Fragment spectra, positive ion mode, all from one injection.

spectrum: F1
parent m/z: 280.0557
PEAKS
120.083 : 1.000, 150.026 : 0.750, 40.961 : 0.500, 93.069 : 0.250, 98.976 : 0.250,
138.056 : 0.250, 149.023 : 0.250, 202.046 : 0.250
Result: Best ion formula, uncertain: C9H16KNNaO5+. This ion alone may not settle the call. Some main peaks are unassigned, so the spectrum may be mixed. Retention 4.5 min.

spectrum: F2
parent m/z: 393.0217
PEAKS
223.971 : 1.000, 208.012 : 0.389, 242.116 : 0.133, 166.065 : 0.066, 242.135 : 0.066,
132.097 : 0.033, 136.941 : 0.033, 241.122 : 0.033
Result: Reads as inorganic or metal-containing ion. Confidence 0.80. Retention 4.4 min.

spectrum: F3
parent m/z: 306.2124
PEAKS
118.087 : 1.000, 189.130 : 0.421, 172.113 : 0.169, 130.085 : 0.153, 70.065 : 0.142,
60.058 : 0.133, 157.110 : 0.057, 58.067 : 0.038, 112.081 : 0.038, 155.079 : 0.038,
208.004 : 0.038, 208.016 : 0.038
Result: Small ions: 118.087 C5H12NO2+, 70.065 C4H8N+. Formula: undetermined. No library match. Retention 4.5 min.

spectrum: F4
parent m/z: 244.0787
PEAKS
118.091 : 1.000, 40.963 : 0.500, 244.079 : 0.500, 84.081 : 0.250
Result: The ion is C8H15NNaO6+. This ion alone may not settle the call. Some main peaks are unassigned, so the spectrum may be mixed. Retention 4.5 min.

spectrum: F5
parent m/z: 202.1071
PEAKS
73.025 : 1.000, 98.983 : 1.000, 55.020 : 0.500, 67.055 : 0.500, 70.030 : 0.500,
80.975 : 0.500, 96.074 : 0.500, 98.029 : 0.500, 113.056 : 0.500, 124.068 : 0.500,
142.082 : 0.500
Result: Best ion formula, uncertain: C9H16NO4+. This scan alone may not settle the call. Some main peaks are unassigned, so the spectrum may be mixed. Retention 4.5 min.

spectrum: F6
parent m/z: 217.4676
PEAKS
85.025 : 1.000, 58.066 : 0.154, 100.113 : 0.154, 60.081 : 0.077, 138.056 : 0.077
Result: Formula: undetermined. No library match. The spectrum may be mixed. Retention 4.5 min.

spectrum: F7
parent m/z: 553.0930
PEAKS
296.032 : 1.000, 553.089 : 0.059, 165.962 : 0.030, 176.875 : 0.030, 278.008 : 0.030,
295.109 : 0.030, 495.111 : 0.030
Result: Formula candidates: C14H27N4O15P2+ (91% of fragment height). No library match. Retention 4.5 min.

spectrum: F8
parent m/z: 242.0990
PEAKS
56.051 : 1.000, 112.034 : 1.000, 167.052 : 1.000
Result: Best ion formula, uncertain: C9H17NNaO5+. This scan alone may not settle the call. Some main peaks are unassigned, so the spectrum may be mixed. Retention 4.5 min.

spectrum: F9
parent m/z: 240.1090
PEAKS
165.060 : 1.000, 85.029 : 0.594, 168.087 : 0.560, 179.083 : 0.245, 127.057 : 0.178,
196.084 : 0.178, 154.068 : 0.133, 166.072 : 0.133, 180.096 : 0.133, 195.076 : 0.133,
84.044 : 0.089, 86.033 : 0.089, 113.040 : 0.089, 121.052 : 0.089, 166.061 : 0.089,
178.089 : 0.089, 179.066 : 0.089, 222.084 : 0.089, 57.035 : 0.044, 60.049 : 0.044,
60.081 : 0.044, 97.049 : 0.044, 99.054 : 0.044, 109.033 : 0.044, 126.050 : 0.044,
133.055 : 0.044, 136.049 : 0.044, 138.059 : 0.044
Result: The ion is C9H14N5O3+. Retention 4.5 min.

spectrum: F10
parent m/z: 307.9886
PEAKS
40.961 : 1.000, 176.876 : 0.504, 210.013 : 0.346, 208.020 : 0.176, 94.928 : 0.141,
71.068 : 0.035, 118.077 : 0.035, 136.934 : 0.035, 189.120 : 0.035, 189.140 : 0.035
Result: Reads as inorganic or metal-containing ion. This scan alone may not settle the call. Confidence 0.78. Retention 4.4 min.

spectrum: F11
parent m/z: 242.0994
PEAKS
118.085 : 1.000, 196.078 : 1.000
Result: Tentatively pantothenic acid, CC(C)(CO)C(O)C(=O)NCCC(=O)O (C9H17NO5, [M+Na]+). This ion alone may not settle the call. Confidence 0.52. The spectrum may be mixed. Retention 4.5 min.
Peak formulas, by exact mass: 118.085: C5H12NO2+

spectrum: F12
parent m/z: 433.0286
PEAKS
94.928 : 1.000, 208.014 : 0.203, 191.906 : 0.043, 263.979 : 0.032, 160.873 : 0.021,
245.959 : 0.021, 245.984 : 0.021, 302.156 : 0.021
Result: Reads as inorganic or metal-containing ion. Confidence 0.80. Retention 4.4 min.

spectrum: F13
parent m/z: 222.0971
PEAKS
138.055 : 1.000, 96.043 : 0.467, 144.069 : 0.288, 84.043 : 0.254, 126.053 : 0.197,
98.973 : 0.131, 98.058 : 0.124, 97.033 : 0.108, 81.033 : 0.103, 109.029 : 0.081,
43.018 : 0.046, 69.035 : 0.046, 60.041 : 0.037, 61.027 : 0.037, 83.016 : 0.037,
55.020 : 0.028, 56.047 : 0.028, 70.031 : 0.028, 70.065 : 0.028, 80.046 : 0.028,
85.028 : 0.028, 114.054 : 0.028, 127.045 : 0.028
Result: The ion is C8H16NO6+. Likely class: Organooxygen compounds. This scan alone may not settle the call. Confidence 0.98. Retention 4.5 min.
Peak formulas, by exact mass: 43.018: C2H3O+ | 69.035: C4H5O+ | 81.033: C5H5O+ | 84.043: C4H6NO+ | 109.029: C6H5O2+ | 126.053: C6H8NO2+ loss of C2H8O4 | 138.055: C7H8NO2+ loss of CH8O4

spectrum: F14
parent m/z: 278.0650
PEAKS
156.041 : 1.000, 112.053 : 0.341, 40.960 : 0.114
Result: [M+K]+ of C9H13N5O3; a weak lead is Dihydrobiopterin, CC(O)C(O)C1=Nc2c([nH]c(N)nc2=O)NC1 or something close to it. This ion alone may not settle the call. Confidence 0.67. Retention 4.4 min.

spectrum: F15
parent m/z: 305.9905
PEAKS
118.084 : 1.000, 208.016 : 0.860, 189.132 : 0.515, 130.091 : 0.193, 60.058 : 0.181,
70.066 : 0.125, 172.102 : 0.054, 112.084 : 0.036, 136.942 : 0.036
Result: Best ion formula, uncertain: C7H11NNaO7P2+. This scan alone may not settle the call. Some main peaks are unassigned, so the spectrum may be mixed. Retention 4.4 min.

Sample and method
Sample origin: Homo sapiens
Instrument: ABI Sciex 6600 TripleTOF
Sample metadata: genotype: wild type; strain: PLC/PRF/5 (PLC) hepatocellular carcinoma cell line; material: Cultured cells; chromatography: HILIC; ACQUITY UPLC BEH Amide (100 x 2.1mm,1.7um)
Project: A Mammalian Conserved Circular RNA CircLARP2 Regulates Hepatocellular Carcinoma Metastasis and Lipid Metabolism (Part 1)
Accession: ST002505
